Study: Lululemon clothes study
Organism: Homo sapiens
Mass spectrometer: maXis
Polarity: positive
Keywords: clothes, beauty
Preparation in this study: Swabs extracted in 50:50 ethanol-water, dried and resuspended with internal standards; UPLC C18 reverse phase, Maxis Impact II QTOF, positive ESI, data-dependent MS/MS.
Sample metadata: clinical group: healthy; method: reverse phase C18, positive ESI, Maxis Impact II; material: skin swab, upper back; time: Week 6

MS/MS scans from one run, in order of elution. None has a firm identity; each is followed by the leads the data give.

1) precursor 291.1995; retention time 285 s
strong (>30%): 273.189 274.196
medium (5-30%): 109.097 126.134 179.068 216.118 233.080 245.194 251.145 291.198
Losses from the precursor: H2O to 273.189, CH2O2 to 245.194. Main product ions: 273.189 C15H29O2S+, 245.194 C14H29OS+. C15H31O3S+; most likely C15H30O3S as [M+H]+. No structure assigned.

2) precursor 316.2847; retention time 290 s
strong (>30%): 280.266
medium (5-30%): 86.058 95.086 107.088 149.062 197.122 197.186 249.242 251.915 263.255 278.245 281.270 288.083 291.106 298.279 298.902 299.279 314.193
Losses from the precursor: 2 H2O to 280.266. Main product ions: 280.266 C18H34NO+, 95.086 C7H11+. Best ion formula, uncertain: C18H38NO3+. Much of the strong signal is not assigned to this ion.

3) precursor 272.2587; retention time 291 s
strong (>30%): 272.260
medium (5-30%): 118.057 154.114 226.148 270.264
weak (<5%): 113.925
Best ion formula, uncertain: C16H34NO2+.

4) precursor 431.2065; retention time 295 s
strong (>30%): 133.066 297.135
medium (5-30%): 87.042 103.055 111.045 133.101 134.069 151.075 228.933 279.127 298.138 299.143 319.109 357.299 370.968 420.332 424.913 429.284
C24H31O7+; most likely C24H30O7 as [M+H]+. No structure assigned. A better scan would help confirm this.

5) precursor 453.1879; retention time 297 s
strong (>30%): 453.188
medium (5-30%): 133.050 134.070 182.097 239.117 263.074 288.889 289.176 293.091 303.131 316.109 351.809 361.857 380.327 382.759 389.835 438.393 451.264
Ion formula C24H30NaO7+; adduct and structure open. Another ion of the same compound would help confirm this.

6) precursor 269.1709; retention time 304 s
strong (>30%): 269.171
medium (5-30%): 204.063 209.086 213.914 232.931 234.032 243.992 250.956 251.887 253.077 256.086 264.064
Ion formula C13H26NaO4+; adduct and structure open. Another ion of the same compound would help confirm this. Much of the strong signal is not assigned to this ion.

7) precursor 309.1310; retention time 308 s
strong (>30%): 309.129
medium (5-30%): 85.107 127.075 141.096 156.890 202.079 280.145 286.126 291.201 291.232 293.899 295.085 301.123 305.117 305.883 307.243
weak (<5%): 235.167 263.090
Losses from the precursor: C2H6O to 263.090. Best ion formula, uncertain: C14H22NaO6+. Another ion of the same compound would help confirm this.

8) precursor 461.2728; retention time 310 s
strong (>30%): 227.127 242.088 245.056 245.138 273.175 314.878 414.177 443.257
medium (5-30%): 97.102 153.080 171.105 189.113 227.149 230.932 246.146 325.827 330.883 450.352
Ion formula C23H41O9+; adduct and structure open. A better scan would help confirm this. Much of the strong signal is not assigned to this ion.

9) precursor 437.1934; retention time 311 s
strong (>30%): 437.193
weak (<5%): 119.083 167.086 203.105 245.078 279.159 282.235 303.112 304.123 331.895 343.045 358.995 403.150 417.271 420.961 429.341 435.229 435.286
Best ion formula, uncertain: C24H30NaO6+. Another ion of the same compound would help confirm this.

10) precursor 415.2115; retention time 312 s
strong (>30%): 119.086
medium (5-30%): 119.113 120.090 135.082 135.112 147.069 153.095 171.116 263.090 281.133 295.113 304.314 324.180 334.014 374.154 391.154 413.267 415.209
Assigned ions: 281.133 C22H17+, 263.090 C14H15O5+, 171.116 C13H15+, 135.082 C9H11O+, 119.086 C9H11+. C24H31O6+; most likely C24H30O6 as [M+H]+. No structure assigned.

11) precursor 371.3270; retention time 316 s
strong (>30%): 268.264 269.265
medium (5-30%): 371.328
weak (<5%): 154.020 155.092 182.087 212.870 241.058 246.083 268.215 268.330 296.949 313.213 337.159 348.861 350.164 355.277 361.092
Best ion formula, uncertain: C21H43N2O3+. A better scan would help confirm this.

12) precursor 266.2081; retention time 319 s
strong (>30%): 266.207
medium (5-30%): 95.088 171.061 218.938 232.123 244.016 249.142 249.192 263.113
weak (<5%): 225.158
Best ion formula, uncertain: C14H29NNaO2+. Another ion of the same compound would help confirm this.

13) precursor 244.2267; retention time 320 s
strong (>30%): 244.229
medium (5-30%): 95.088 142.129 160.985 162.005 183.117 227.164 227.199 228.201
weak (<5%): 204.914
Losses from the precursor: NH3 to 227.199. Best ion formula, uncertain: C14H30NO2+.

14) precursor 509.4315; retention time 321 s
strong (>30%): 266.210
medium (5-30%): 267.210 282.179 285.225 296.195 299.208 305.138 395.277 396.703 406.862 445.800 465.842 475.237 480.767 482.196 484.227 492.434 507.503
Best ion formula, uncertain: C28H58N2NaO4+. Another ion of the same compound would help confirm this. Much of the strong signal is not assigned to this ion.

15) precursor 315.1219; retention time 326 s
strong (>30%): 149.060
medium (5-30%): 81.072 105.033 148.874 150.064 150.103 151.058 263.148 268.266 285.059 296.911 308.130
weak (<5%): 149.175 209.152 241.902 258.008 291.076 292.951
Likely Diethylene glycol dibenzoate, O=C(OCCOCCOC(=O)c1ccccc1)c1ccccc1 (C18H18O5, [M+H]+). A better scan would help confirm this.
Structure candidates for C18H18O5 [M+H]+, most likely first: Diethylene glycol dibenzoate, O=C(OCCOCCOC(=O)c1ccccc1)c1ccccc1: 83%; something else: 17%

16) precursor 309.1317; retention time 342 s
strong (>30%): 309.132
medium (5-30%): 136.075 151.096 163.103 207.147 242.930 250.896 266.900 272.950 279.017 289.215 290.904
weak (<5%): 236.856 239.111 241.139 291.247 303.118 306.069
Best ion formula, uncertain: C14H22NaO6+. Another ion of the same compound would help confirm this.

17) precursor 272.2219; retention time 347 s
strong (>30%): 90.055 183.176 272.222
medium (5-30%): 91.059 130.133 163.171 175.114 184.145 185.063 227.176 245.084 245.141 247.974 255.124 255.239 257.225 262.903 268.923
C15H30NO3+; most likely C15H29NO3 as [M+H]+. No structure assigned.

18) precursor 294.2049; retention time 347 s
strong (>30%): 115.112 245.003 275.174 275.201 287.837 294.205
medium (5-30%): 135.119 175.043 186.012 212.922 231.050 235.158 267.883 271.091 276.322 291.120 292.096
Ion formula C15H29NNaO3+; adduct and structure open. Another ion of the same compound would help confirm this. Much of the strong signal is not assigned to this ion.

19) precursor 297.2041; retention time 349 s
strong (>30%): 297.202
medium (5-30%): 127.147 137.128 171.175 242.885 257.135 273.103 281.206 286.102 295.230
Best ion formula, uncertain: C15H30NaO4+. Another ion of the same compound would help confirm this.

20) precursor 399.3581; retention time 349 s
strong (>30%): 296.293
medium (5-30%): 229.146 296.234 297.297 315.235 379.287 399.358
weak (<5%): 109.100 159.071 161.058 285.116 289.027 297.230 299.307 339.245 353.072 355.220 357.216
[M+H]+ of C23H46N2O3; probably pendecamaine, CCCCCCCCCCCCCCCC(=O)NCCC[N+](C)(C)CC(=O)[O-] or a near isomer. A better scan would help confirm this.
Structure candidates for C23H46N2O3 [M+H]+, most likely first: pendecamaine, CCCCCCCCCCCCCCCC(=O)NCCC[N+](C)(C)CC(=O)[O-]: 76%; something else: 24%

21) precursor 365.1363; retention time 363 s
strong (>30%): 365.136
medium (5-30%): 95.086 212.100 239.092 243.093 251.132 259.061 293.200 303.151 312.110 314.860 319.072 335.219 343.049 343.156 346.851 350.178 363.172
Best ion formula, uncertain: C20H22NaO5+. Another ion of the same compound would help confirm this.

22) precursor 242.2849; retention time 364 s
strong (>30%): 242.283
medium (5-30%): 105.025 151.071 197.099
Best ion formula, uncertain: C16H36N+. A better scan would help confirm this.

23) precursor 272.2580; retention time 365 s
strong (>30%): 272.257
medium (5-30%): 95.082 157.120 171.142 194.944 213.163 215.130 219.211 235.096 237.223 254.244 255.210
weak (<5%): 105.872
Losses from the precursor: H2O + NH3 to 237.223. Ion formula C16H34NO2+; adduct and structure open.

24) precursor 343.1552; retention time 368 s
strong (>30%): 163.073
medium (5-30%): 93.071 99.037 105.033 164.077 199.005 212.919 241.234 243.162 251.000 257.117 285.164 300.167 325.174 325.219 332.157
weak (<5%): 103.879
Fragments: 257.117 C16H17O3+, 105.033 C7H5O+, 93.071 C7H9+. Best ion formula, uncertain: C20H23O5+. Much of the strong signal is not assigned to this ion.

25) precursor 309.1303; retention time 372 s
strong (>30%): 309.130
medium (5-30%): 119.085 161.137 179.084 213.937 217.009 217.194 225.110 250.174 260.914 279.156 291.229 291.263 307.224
Ion formula C14H22NaO6+; adduct and structure open. Another ion of the same compound would help confirm this.
